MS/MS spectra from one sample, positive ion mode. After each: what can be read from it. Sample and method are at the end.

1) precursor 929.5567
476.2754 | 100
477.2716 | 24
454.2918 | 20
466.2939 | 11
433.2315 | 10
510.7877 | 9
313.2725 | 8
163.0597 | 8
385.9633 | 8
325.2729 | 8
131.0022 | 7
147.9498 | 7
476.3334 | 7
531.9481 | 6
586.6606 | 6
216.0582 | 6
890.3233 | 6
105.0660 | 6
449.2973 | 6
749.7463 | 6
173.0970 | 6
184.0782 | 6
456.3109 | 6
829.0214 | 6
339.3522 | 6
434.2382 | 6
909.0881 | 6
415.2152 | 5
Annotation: Best ion formula, uncertain: C42H88N2NaO14P2+. Another ion of the same compound would help confirm this. Observed at 404 s.

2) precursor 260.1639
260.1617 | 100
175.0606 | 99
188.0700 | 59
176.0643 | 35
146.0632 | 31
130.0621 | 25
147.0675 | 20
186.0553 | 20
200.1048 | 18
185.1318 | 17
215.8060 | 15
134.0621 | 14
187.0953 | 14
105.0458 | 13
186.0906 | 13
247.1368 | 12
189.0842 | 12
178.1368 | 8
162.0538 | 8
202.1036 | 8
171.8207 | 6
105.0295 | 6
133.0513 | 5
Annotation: Likely formula C16H21NO2 ([M+H]+, ion C16H22NO2+). Some main peaks are unassigned, so the spectrum may be mixed. Observed at 521 s.

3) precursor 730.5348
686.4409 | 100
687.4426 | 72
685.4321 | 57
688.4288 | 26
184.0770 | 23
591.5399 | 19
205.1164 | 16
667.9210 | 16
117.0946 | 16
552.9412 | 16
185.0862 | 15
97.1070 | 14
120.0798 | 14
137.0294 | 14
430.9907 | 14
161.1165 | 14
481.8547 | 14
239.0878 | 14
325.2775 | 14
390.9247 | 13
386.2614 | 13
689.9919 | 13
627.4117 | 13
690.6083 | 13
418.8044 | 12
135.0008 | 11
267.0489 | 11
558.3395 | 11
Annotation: Best ion formula, uncertain: C40H77NO8P+. Some main peaks are unassigned, so the spectrum may be mixed. Observed at 529 s.

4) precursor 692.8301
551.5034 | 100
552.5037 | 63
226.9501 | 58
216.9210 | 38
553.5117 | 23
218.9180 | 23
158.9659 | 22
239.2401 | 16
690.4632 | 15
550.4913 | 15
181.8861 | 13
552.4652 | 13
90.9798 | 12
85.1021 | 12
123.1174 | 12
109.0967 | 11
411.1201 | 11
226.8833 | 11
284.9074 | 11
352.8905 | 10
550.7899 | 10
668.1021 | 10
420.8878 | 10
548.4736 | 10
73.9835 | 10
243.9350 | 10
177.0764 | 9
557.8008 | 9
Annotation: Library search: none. No formula scored well. By mass alone: 123.1174 C9H15+, 85.1021 C6H13+. Observed at 795 s.

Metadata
Organism listed for the study: Homo sapiens
Mass spectrometer: maXis
Preparation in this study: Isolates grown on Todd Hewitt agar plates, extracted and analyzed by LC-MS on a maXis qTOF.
Medium: Todd Hewitt agar
Material: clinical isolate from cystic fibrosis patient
Dataset: CF Strains Todd Hewitt Agar
Repository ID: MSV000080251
